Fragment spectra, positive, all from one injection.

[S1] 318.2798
81.070:1 85.065:1 91.054:40(C7H7+) 95.086:1 99.081:2(C6H11O+) 107.085:1 109.102:1 113.096:2(C7H13O+) 133.101:3(C10H13+) 183.175:4(C12H23O+)
226.217:28(C14H28NO+ (loss of C7H8)) 269.140:1 277.144:2 286.150:1 300.165:1 300.202:2 301.181:2 318.280:100(C21H36NO+ precursor)
Assignment: Likely formula C21H36NO ([M]+, ion C21H36NO+). Elutes at 8.5 min.
Structure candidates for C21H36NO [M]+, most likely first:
CCCCCCC(=O)CCCCC[N+](C)(C)Cc1ccccc1 (in silico) (18%)
something else (82%)

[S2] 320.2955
83.086:2(C6H11+) 91.054:33(C7H7+) 95.086:1 97.101:3(C7H13+) 107.086:1 109.102:1 111.117:1(C8H15+) 127.112:2(C8H15O+) 136.112:6(C9H14N+) 143.062:1
183.175:12(C12H23O+) 212.238:8(C14H30N+) 228.233:10(C14H30NO+ (loss of C7H8)) 302.181:1 303.160:1 320.296:100(C21H38NO+ precursor)
Assignment: Likely formula C21H38NO ([M]+, ion C21H38NO+). Class: Benzene and substituted derivatives. Elutes at 8.6 min.

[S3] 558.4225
81.070:5(C6H9+) 86.097:4 97.065:6(C6H9O+) 99.081:8(C6H11O+) 101.096:8(C6H13O+) 104.107:4 109.101:3 115.076:27(C6H11O2+) 117.055:5(C5H9O3+) 117.091:100(C6H13O2+)
133.101:4 135.081:3 157.123:5(C9H17O2+) 175.133:41(C9H19O3+) 184.074:28(C9H12O4+•) 233.175:20(C12H25O4+) 291.217:5(C15H31O5+) 541.397:4(C27H57O10+ (loss of NH3))
Assignment: Tentatively PPG (9), CC(O)COC(C)COC(C)COC(C)COC(C)COC(C)COC(C)COC(C)COC(C)CO (C27H56O10, [M+NH4]+). Elutes at 8.6 min.
Structure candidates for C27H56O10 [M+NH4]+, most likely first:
PPG (9), CC(O)COC(C)COC(C)COC(C)COC(C)COC(C)COC(C)COC(C)COC(C)CO (64%)
something else (36%)

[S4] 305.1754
107.086:38(C8H11+) 109.065:14(C7H9O+) 119.086:14(C9H11+) 121.101:16(C9H13+) 151.076:19(C9H11O2+) 157.102:18(C12H13+) 159.117:19(C12H15+) 161.096:15(C11H13O+) 171.117:17(C13H15+) 203.107:14(C13H15O2+)
227.143:16(C16H19O+ (loss of C2H6O3)) 231.102:14(C14H15O3+ (loss of C4H10O)) 231.138:16(C15H19O2+ (loss of C3H6O2)) 245.154:25(C16H21O2+ (loss of C2H4O2)) 259.171:15 287.166:34 287.202:65 305.176:100(C18H25O4+ precursor)
Assignment: Ion formula C18H25O4+; adduct and structure open. Elutes at 8.9 min.

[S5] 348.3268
81.070:2(C6H9+) 91.054:40(C7H7+) 93.070:1 95.086:2(C7H11+) 105.070:1 107.086:2(C8H11+) 109.101:2(C8H13+) 119.086:2 121.101:1 133.102:2(C10H13+)
136.112:2 147.117:2(C11H15+) 203.180:2(C15H23+) 256.264:23(C16H34NO+ (loss of C7H8)) 312.326:2 313.181:1 331.191:2 348.328:100(C23H42NO+ precursor)
Assignment: Likely formula C23H42NO ([M]+, ion C23H42NO+). Class: Benzene and substituted derivatives. Elutes at 9.0 min.

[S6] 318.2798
84.081:5(C5H10N+) 85.065:3 91.054:41(C7H7+) 95.086:3 109.101:6(C8H13+) 127.112:12(C8H15O+) 136.112:5(C9H14N+) 183.175:100(C12H23O+) 226.217:8(C14H28NO+ (loss of C7H8)) 318.280:92(C21H36NO+ precursor)
Assignment: Likely formula C21H36NO ([M]+, ion C21H36NO+). Elutes at 9.1 min.
Structure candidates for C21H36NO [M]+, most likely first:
CCCCCCCC(=O)CCCC[N+](C)(C)Cc1ccccc1 (in silico) (19%)
something else (81%)

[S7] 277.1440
93.070:20(C7H9+) 105.070:18(C8H9+) 107.086:20(C8H11+) 157.102:19(C12H13+) 165.091:22(C10H13O2+) 171.117:21(C13H15+) 179.107:18(C11H15O2+ (loss of C5H6O2)) 189.091:29(C12H13O2+ (loss of C4H8O2)) 189.127:22(C13H17O+ (loss of C3H4O3)) 199.112:25(C14H15O+ (loss of C2H6O3))
203.107:31(C13H15O2+ (loss of C3H6O2)) 217.123:45(C14H17O2+ (loss of C2H4O2)) 231.139:81(C15H19O2+ (loss of CH2O2)) 235.170:100 241.123:31(C16H17O2+ (loss of 2 H2O)) 245.118:21(C15H17O3+ (loss of CH4O)) 259.133:66(C16H19O3+ (loss of H2O)) 277.145:59(C16H21O4+ precursor)
Assignment: Ion formula C16H21O4+; adduct and structure open. Elutes at 9.1 min.

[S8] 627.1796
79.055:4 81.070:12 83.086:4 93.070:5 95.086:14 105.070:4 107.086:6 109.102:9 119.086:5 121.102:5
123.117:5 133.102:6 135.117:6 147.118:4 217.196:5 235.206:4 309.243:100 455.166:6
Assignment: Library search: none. Tentative formulas, best first: C24H35O19+ (score 0.22, explains 92%). Fragments with one fitting formula: 135.117 C10H15+, 133.102 C10H13+, 123.117 C9H15+, 109.102 C8H13+, 107.086 C8H11+, 95.086 C7H11+, 81.070 C6H9+. Elutes at 9.1 min.

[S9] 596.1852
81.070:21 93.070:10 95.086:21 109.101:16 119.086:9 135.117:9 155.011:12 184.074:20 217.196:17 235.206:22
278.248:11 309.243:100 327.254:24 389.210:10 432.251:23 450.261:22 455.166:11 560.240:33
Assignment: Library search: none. No confident formula. Neutral losses: C2H8NO4P to 455.166. Fragments with one fitting formula: 135.117 C10H15+, 119.086 C9H11+, 109.101 C8H13+, 95.086 C7H11+, 93.070 C7H9+, 81.070 C6H9+. Elutes at 9.1 min.

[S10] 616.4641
81.070:6(C6H9+) 89.060:3 95.049:5(C6H7O+) 97.065:6(C6H9O+) 99.080:11(C6H11O+) 101.096:10(C6H13O+) 109.065:3 115.076:26(C6H11O2+) 117.055:14(C5H9O3+) 117.091:100(C6H13O2+)
119.086:4(C9H11+) 131.071:3 145.086:7(C7H13O3+) 157.123:5(C9H17O2+) 175.133:49(C9H19O3+) 184.074:8 233.175:19(C12H25O4+) 291.217:6(C15H31O5+)
Assignment: [M+NH4]+ of C30H62O11; probably PPG (10), CC(O)COC(C)COC(C)COC(C)COC(C)COC(C)COC(C)COC(C)COC(C)COC(C)CO or a near isomer. Class: Organooxygen compounds. Elutes at 9.2 min.
Structure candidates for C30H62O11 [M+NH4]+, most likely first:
PPG (10), CC(O)COC(C)COC(C)COC(C)COC(C)COC(C)COC(C)COC(C)COC(C)COC(C)CO (45%)
CC(O)COC(C)COC(C)COC(C)COC(C)COCC(C)OCC(C)OCC(C)OCC(C)OCC(C)O (5%)
something else (50%)

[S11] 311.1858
111.044:5(C6H7O2+) 153.055:8(C8H9O3+) 181.050:4(C9H9O4+) 181.123:3 191.107:5(C12H15O2+) 209.118:100(C12H17O3+) 237.113:80(C13H17O4+ (loss of C4H10O)) 255.123:15(C13H19O5+ (loss of C4H8)) 293.175:7(C17H25O4+ (loss of H2O)) 311.187:6(C17H27O5+ precursor)
Assignment: Likely formula C17H26O5 ([M+H]+, ion C17H27O5+). Elutes at 9.3 min.

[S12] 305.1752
105.070:8(C8H9+) 107.086:24(C8H11+) 115.039:12(C5H7O3+) 119.086:10(C9H11+) 121.102:7(C9H13+) 133.101:6(C10H13+) 145.101:6(C11H13+) 147.117:10(C11H15+) 157.102:6(C12H13+) 171.117:6(C13H15+)
173.096:13(C12H13O+) 185.133:14(C14H17+) 231.138:7(C15H19O2+ (loss of C3H6O2)) 233.118:8(C14H17O3+ (loss of C4H8O)) 247.133:7(C15H19O3+ (loss of C3H6O)) 262.157:21(C16H22O3+•) 287.202:29 305.176:100(C18H25O4+ precursor)
Assignment: Ion formula C18H25O4+; adduct and structure open. Elutes at 9.3 min.

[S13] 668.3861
81.070:39(C6H9+) 85.029:19(C4H5O2+) 91.039:19(C3H7O3+) 95.086:46(C7H11+) 109.102:29(C8H13+) 121.101:25(C9H13+) 123.117:20(C9H15+) 135.117:25(C10H15+) 137.133:20(C10H17+) 145.050:17(C6H9O4+)
151.149:19(C11H19+) 161.133:21(C12H17+) 163.060:18(C6H11O5+) 184.074:19(C9H12O4+•) 217.196:99(C16H25+) 235.206:100(C16H27O+) 309.243:74(C19H33O3+) 327.254:20(C19H35O4+)
Assignment: Tentative composition C31H58NO14+. Elutes at 9.3 min.

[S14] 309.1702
81.070:19(C6H9+) 95.086:21(C7H11+) 107.086:19(C8H11+) 109.101:16(C8H13+) 119.086:19(C9H11+) 121.102:18(C9H13+) 123.081:18(C8H11O+) 133.101:21(C10H13+) 171.117:17(C13H15+) 175.112:21(C12H15O+)
207.101:25(C12H15O3+) 217.123:26(C14H17O2+ (loss of C3H8O3)) 231.139:21(C15H19O2+ (loss of C2H6O3)) 263.165:86(C16H23O3+ (loss of CH2O2)) 277.144:21(C16H21O4+ (loss of CH4O)) 291.160:100(C17H23O4+ (loss of H2O)) 291.196:26 309.169:69(C17H25O5+ precursor)
Assignment: Ion formula C17H25O5+; adduct and structure open. A better scan would help confirm this. Elutes at 9.3 min.
Structure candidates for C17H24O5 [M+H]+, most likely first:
CCC1CC2(CC)OC(=CC(=O)OC)C3(CC)OC(=O)C1C23 (6%)
COC1=C(C)C2(O)C(C)C(=O)OC3CCC(C)C(C1=O)C32C (5%)
C=CCC1C(=O)OC2OC3(C)CCC4C(C)CCC1C24OO3 (3%)
something else (86%)

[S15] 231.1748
105.070:30(C8H9+) 109.029:28 119.086:30(C9H11+) 131.086:22(C10H11+) 133.101:35(C10H13+ (loss of C6H10O)) 143.086:31(C11H11+ (loss of C5H12O)) 145.101:23(C11H13+ (loss of C5H10O)) 147.117:28(C11H15+ (loss of C5H8O)) 157.101:45(C12H13+ (loss of C4H10O)) 171.081:21
171.117:67(C13H15+ (loss of C3H8O)) 175.076:41 185.133:41(C14H17+ (loss of C2H6O)) 189.091:23 189.128:22(C13H17O+ (loss of C3H6)) 213.128:78 213.163:46(C16H21+ (loss of H2O)) 231.174:100(C16H23O+ precursor)
Assignment: Ion formula C16H23O+; adduct and structure open. Elutes at 9.3 min.

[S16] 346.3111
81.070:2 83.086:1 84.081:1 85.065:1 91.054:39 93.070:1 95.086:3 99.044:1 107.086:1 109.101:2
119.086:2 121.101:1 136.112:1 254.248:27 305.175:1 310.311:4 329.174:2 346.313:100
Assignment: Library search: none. Tentative formulas, best first: C23H40NO+ (score 0.83, explains 84%). Top candidate: [M+H]+ of C23H39NO. If C23H40NO+: main product ions: 254.248 C16H32NO+, 119.086 C9H11+, 109.101 C8H13+, 95.086 C7H11+, 91.054 C7H7+, 81.070 C6H9+. Elutes at 9.4 min.

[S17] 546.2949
81.070:8(C6H9+) 83.086:3 85.101:10(C6H13+) 95.086:14(C7H11+) 97.101:5(C7H13+) 109.101:10(C8H13+) 111.117:4(C8H15+) 123.117:5(C9H15+) 137.133:3 191.001:2
211.206:28(C14H27O+) 229.217:6(C14H29O2+) 285.243:100(C17H33O3+) 303.254:11(C17H35O4+) 511.259:5(C23H43O10S+ (loss of H2O + NH3))
Assignment: Tentatively the lipid SQMG 14:0 (C23H44O11S, [M+NH4]+). Elutes at 9.5 min.

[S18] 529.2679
81.070:13(C6H9+) 83.086:6(C6H11+) 85.101:14(C6H13+) 95.086:24(C7H11+) 97.101:8(C7H13+) 109.029:2 109.101:14(C8H13+) 111.117:6(C8H15+) 123.117:8(C9H15+) 137.133:5(C10H17+)
191.001:2 193.196:2 211.206:31(C14H27O+) 229.217:6(C14H29O2+) 285.243:100(C17H33O3+) 303.254:3
Assignment: Likely the lipid SQMG 14:0 (C23H44O11S, [M+H]+). Elutes at 9.6 min.

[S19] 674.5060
87.044:3 93.070:2 97.065:5(C6H9O+) 99.081:8(C6H11O+) 101.096:7(C6H13O+) 115.076:26(C6H11O2+) 117.055:8(C5H9O3+) 117.091:100(C6H13O2+) 145.087:3 157.123:4(C9H17O2+)
159.138:3 175.133:40(C9H19O3+) 184.074:6 230.248:4(C14H32NO+) 233.175:19(C12H25O4+) 291.218:4
Assignment: Likely PPG (11), CC(O)COC(C)COC(C)COC(C)COC(C)COC(C)COC(C)COC(C)COC(C)COC(C)COC(C)CO (C33H68O12, [M+NH4]+). Class: Organooxygen compounds. Elutes at 9.6 min.
Structure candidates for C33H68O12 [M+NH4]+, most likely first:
PPG (11), CC(O)COC(C)COC(C)COC(C)COC(C)COC(C)COC(C)COC(C)COC(C)COC(C)COC(C)CO (70%)
something else (30%)

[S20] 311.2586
79.055:11(C6H7+) 81.070:34(C6H9+) 83.086:30(C6H11+) 85.101:14(C6H13+) 93.070:20(C7H9+) 95.086:33(C7H11+) 97.101:23(C7H13+) 98.984:15 107.086:18(C8H11+) 109.101:19(C8H13+)
111.081:9(C7H11O+) 121.101:27(C9H13+) 123.117:11(C9H15+) 135.117:18(C10H15+) 209.117:56 237.112:44 255.123:10 311.259:100(C19H35O3+ precursor)
Assignment: Ion formula C19H35O3+; adduct and structure open. Elutes at 9.8 min.

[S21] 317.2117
81.070:26(C6H9+) 95.086:27(C7H11+) 107.086:28(C8H11+) 109.101:30(C8H13+) 119.086:30(C9H11+) 121.101:25(C9H13+) 131.086:22(C10H11+) 133.101:27(C10H13+) 145.102:27(C11H13+) 157.102:22(C12H13+)
161.096:29(C11H13O+) 171.117:24(C13H15+) 197.133:22(C15H17+) 257.154:26(C17H21O2+ (loss of C3H8O)) 285.150:29 299.165:30 299.201:43(C20H27O2+ (loss of H2O)) 317.212:100(C20H29O3+ precursor)
Assignment: Likely formula C20H28O3 ([M+H]+, ion C20H29O3+). Elutes at 9.9 min.

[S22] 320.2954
91.054:46(C7H7+) 156.175:1 212.238:29(C14H30N+) 228.233:31(C14H30NO+ (loss of C7H8)) 320.296:100(C21H38NO+ precursor)
Assignment: Likely formula C21H38NO ([M]+, ion C21H38NO+). Class: Benzene and substituted derivatives. Elutes at 9.9 min.
Structure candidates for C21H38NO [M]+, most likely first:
benzyl-(12-hydroxydodecyl)-dimethylazanium, C[N+](C)(CCCCCCCCCCCCO)Cc1ccccc1 (30%)
benzyl-(2-hydroxydodecyl)-dimethylazanium, CCCCCCCCCCC(O)C[N+](C)(C)Cc1ccccc1 (12%)
benzyl-(11-hydroxydodecyl)-dimethylazanium, CC(O)CCCCCCCCCC[N+](C)(C)Cc1ccccc1 (10%)
something else (48%)

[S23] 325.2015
79.055:40(C6H7+) 95.086:21(C7H11+) 107.049:35(C7H7O+) 109.101:21(C8H13+) 121.101:21(C9H13+) 135.044:34(C8H7O2+) 139.076:21(C8H11O2+) 153.055:84(C8H9O3+) 165.091:25(C10H13O2+) 167.071:100(C9H11O3+)
183.066:25(C9H11O4+) 193.086:23(C11H13O3+) 195.138:30(C12H19O2+) 223.132:29(C13H19O3+) 237.112:33(C13H17O4+ (loss of C5H12O)) 239.128:22(C13H19O4+ (loss of C5H10O)) 269.139:75(C14H21O5+ (loss of C4H8)) 279.197:29(C17H27O3+ (loss of CH2O2))
Assignment: Likely formula C18H28O5 ([M+H]+, ion C18H29O5+). Elutes at 9.9 min.

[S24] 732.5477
79.055:6(C6H7+) 81.070:9(C6H9+) 95.086:5(C7H11+) 97.065:6(C6H9O+) 99.081:14(C6H11O+) 100.112:4 101.096:11(C6H13O+) 105.070:5(C8H9+) 107.086:4(C8H11+) 109.065:5(C7H9O+)
109.101:4(C8H13+) 115.076:34(C6H11O2+) 117.055:15(C5H9O3+) 117.091:100(C6H13O2+) 147.081:5(C10H11O+) 175.133:47(C9H19O3+) 184.074:28(C9H12O4+•) 233.175:22(C12H25O4+)
Assignment: Likely PPG (12), CC(O)COC(C)COC(C)COC(C)COC(C)COC(C)COC(C)COC(C)COC(C)COC(C)COC(C)COC(C)CO (C36H74O13, [M+NH4]+). Class: Organooxygen compounds. Elutes at 9.9 min.
Structure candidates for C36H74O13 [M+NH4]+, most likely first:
PPG (12), CC(O)COC(C)COC(C)COC(C)COC(C)COC(C)COC(C)COC(C)COC(C)COC(C)COC(C)COC(C)CO (84%)
something else (16%)

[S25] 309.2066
95.086:5(C7H11+) 107.086:5(C8H11+) 115.039:8(C5H7O3+) 119.086:5(C9H11+) 121.101:5(C9H13+) 133.101:6(C10H13+) 137.060:9(C8H9O2+) 155.026:5 165.055:5(C9H9O3+) 175.112:7(C12H15O+)
193.042:26 193.123:15(C12H17O2+) 197.081:23(C10H13O4+) 221.117:7(C13H17O3+ (loss of C5H12O)) 249.105:8 253.144:100(C14H21O4+ (loss of C4H8)) 291.160:7 309.207:18(C18H29O4+ precursor)
Assignment: Likely formula C18H28O4 ([M+H]+, ion C18H29O4+). Elutes at 10.0 min.

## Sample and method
Source given for the study: environmental samples
Mass spectrometer: Q Exactive
This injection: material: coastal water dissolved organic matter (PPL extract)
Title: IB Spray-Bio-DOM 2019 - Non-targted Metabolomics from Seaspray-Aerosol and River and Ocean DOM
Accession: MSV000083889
